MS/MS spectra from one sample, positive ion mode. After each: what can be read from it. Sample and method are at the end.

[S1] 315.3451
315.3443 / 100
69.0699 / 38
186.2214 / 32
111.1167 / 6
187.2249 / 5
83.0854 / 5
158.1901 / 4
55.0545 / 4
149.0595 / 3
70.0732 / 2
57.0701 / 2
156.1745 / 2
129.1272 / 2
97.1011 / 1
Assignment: Ion formula probably C20H44NO+. What was isolated is the M+1 isotope of that ion. Eluted at 332 s.

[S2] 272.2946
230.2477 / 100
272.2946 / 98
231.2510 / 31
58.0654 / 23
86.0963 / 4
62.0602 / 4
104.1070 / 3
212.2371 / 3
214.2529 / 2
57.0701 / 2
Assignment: Ion C17H38NO+, likely [M]+ of C17H38NO; structure open. Likely class: Organonitrogen compounds. Eluted at 333 s.
Peaks: 272.2946 C17H38NO+ (precursor); 230.2477 C14H32NO+; 58.0654 C3H8N+

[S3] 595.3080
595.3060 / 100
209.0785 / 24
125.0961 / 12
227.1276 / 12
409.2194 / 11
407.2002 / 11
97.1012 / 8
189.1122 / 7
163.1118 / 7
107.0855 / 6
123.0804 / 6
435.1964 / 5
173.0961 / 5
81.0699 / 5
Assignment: Ion formula probably C29H48NaO11+. Another ion of the same compound would help confirm this. Eluted at 333 s.
Peaks: 595.3060 C29H48NaO11+ (precursor); 409.2194 C20H34NaO7+; 227.1276 C12H19O4+; 209.0785 C9H14NaO4+; 189.1122 C9H17O4+; 173.0961 C12H13O+; 163.1118 C11H15O+; 125.0961 C8H13O+; 123.0804 C8H11O+; 107.0855 C8H11+; 97.1012 C7H13+; 81.0699 C6H9+

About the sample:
Source given for the study: built environment
Mass spectrometer: Q Exactive
This injection: method: C18 positive ESI Q Exactive Plus; surface location: garbage_can; setting: research building; material: metal surface swab; extract: 50% ethanol
Study: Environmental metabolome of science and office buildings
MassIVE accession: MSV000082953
